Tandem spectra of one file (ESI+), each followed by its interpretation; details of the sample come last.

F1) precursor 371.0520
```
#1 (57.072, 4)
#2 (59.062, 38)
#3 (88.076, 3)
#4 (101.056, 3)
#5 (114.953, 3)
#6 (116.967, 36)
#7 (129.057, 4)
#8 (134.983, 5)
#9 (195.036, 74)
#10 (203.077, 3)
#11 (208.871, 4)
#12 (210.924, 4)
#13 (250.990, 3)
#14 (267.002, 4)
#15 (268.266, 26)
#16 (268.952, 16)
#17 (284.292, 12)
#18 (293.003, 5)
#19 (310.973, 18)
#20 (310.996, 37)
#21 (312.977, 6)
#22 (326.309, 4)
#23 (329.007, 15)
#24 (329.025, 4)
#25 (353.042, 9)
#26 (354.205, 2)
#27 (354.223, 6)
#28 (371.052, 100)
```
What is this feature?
Precursor loses H2O to 353.042, C3H6 to 329.007. RT = 210 s

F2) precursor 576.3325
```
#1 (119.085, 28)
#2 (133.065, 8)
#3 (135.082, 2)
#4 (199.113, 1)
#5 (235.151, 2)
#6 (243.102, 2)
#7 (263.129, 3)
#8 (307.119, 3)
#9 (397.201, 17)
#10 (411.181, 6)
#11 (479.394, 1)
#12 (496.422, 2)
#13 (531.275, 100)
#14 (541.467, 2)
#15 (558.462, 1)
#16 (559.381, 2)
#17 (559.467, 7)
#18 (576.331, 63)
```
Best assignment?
Precursor loses C2H7N to 531.275. By mass alone: 119.085 C9H11+. Tentative formulas, best first: C35H46NO6+ (70% of fragment height). RT = 219 s

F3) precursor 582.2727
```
#1 (159.079, 2)
#2 (215.144, 4)
#3 (223.053, 7)
#4 (279.117, 8) C22H15+
#5 (297.129, 1)
#6 (335.182, 2)
#7 (397.063, 1)
#8 (453.126, 11)
#9 (509.188, 33) C25H35O7P2+ loss of C4H11N
#10 (565.249, 100) C29H43O7P2+ loss of NH3
#11 (565.375, 2)
#12 (582.276, 14) C29H46NO7P2+ (precursor)
```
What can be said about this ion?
Best ion formula, uncertain: C29H46NO7P2+. Estimated probability 0.59. RT = 214 s

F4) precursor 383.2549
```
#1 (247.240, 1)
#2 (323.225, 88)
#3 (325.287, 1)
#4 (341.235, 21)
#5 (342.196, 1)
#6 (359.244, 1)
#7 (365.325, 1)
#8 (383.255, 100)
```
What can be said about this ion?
Composition C20H40KO4+; not identified further. Another ion of the same compound would help confirm this. RT = 196 s

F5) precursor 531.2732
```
#1 (59.064, 1)
#2 (119.086, 42) C9H11+
#3 (133.066, 12) C9H9O+
#4 (133.107, 1)
#5 (135.082, 2)
#6 (157.103, 1)
#7 (159.114, 2)
#8 (171.113, 2)
#9 (195.037, 2)
#10 (199.111, 1)
#11 (217.125, 1)
#12 (243.100, 2) C15H15O3+
#13 (243.112, 2)
#14 (253.151, 1)
#15 (261.117, 1)
#16 (263.133, 5)
#17 (307.117, 2) C16H19O6+
#18 (390.980, 1)
#19 (397.198, 15) C31H25+
#20 (410.936, 1)
#21 (411.182, 7) C24H27O6+
#22 (427.010, 2)
#23 (496.253, 2)
#24 (514.308, 1)
#25 (514.375, 1)
#26 (529.567, 2)
#27 (531.272, 100) C33H39O6+ (precursor)
```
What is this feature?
Best ion formula, uncertain: C33H39O6+. Another ion of the same compound would help confirm this. Estimated probability 0.79. RT = 221 s

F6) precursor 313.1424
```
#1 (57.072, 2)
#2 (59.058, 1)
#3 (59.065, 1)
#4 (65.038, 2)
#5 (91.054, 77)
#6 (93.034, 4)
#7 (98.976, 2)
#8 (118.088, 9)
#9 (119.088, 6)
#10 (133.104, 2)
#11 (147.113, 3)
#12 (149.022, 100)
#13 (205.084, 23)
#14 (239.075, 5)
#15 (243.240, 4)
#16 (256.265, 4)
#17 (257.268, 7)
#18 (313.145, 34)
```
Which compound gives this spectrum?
Composition C19H21O4+; not identified further. This scan alone may not settle the call. RT = 223 s

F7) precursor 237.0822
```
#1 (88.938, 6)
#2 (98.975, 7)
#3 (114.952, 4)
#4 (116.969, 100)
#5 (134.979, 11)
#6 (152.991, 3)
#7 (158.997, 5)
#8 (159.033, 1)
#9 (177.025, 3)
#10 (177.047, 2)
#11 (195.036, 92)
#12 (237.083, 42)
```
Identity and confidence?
Likely calcium adduct ion: CaC8H21O3S+. Estimated probability 0.93. RT = 213 s

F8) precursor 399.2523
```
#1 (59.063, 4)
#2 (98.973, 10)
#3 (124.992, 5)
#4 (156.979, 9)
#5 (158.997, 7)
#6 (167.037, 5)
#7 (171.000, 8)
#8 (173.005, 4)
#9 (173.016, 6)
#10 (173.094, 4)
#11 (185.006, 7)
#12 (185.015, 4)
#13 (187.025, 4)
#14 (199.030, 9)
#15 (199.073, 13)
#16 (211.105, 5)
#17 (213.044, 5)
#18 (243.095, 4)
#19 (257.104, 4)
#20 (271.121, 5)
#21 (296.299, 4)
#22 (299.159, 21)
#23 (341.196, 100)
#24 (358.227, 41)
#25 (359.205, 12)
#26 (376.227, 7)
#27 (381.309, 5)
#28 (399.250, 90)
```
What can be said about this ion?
Best ion formula, uncertain: C18H40O7P+. This scan alone may not settle the call. RT = 198 s

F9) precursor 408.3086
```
#1 (81.019, 11)
#2 (94.027, 8) C3H5NNaO+
#3 (136.075, 3)
#4 (149.023, 13)
#5 (150.088, 7)
#6 (164.102, 8)
#7 (178.120, 10) C9H17NNaO+
#8 (192.137, 6) C10H19NNaO+
#9 (195.033, 4)
#10 (195.122, 6)
#11 (206.150, 13)
#12 (220.168, 14) C12H23NNaO+
#13 (221.175, 70) C11H25O4+
#14 (222.183, 8) C12H25NNaO+
#15 (236.160, 6)
#16 (248.156, 6)
#17 (249.174, 10)
#18 (250.178, 100) C13H25NNaO2+
#19 (266.172, 29) C13H25NNaO3+
#20 (294.164, 4)
#21 (294.175, 5)
#22 (295.174, 3)
#23 (362.304, 18) C21H41NNaO2+ loss of CH2O2
#24 (373.213, 6)
#25 (391.290, 7)
#26 (391.341, 7)
#27 (406.299, 6)
#28 (408.310, 48) C22H43NNaO4+ (precursor)
```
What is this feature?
Best ion formula, uncertain: C22H43NNaO4+. Another ion of the same compound would help confirm this. Estimated probability 0.64. RT = 202 s

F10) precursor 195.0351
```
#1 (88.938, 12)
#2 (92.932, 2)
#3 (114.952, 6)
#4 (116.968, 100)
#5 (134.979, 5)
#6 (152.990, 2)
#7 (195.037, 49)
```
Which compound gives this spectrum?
Likely inorganic or metal-containing ion. Estimated probability 0.80. RT = 212 s

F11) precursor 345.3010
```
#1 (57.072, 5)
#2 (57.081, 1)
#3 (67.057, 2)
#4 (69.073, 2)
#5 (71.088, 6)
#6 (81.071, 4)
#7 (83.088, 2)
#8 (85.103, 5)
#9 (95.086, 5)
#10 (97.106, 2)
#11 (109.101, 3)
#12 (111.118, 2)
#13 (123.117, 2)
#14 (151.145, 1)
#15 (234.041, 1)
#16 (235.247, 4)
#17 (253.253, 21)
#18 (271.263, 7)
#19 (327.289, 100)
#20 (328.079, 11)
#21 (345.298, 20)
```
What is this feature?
Tentative formulas, best first: C20H41O4+ (48% of fragment height). The first would be C20H40O4 as [M+H]+. If C20H41O4+: assigned ions: 327.289 C20H39O3+, 271.263 C17H35O2+, 253.253 C17H33O+, 95.086 C7H11+, 81.071 C6H9+. RT = 195 s

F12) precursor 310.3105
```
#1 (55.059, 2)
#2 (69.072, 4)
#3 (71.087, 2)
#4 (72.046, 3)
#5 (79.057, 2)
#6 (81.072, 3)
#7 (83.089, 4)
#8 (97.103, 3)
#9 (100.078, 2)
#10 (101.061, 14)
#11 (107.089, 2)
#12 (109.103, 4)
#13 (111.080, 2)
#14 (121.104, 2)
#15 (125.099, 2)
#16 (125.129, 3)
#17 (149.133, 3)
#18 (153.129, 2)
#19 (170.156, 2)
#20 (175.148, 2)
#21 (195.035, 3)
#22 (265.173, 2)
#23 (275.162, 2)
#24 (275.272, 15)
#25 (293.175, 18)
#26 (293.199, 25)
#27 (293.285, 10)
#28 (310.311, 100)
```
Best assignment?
Best ion formula, uncertain: C20H40NO+. RT = 223 s

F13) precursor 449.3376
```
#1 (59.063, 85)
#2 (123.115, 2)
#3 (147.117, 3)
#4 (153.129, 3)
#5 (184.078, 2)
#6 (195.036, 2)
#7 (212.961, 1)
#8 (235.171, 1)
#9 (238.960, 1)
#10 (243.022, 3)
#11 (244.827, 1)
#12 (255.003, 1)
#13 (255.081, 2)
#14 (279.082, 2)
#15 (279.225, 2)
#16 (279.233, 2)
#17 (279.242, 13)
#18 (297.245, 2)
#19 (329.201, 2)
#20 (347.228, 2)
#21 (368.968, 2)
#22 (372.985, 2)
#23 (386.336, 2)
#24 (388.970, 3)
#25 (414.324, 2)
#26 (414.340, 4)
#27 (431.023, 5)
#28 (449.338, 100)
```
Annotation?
Best ion formula, uncertain: C26H45N2O4+. This scan alone may not settle the call. RT = 216 s

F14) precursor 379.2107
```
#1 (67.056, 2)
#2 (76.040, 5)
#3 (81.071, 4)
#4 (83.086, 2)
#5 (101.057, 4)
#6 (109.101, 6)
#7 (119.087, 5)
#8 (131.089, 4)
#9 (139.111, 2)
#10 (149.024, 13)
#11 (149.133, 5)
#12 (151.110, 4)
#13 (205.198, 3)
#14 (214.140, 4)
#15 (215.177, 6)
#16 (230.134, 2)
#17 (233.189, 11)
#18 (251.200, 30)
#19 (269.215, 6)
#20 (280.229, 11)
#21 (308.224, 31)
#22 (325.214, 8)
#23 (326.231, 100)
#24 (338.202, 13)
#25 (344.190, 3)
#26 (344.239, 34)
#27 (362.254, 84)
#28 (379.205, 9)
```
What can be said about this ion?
By mass alone: 149.133 C11H17+, 109.101 C8H13+, 76.040 C2H6NO2+. RT = 195 s

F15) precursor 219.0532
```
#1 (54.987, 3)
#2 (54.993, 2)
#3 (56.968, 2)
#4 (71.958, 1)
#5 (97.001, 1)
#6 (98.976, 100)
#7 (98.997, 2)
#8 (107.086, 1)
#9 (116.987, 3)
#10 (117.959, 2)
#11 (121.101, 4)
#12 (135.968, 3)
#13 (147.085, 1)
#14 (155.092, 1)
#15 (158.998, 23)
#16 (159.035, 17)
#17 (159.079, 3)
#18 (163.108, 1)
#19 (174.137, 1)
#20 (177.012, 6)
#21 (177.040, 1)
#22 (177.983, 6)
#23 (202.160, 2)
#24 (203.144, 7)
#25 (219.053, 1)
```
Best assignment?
Likely metal adduct ion. Estimated probability 0.60. RT = 220 s

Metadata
Run type: pooled QC
Method: positive mode
Title: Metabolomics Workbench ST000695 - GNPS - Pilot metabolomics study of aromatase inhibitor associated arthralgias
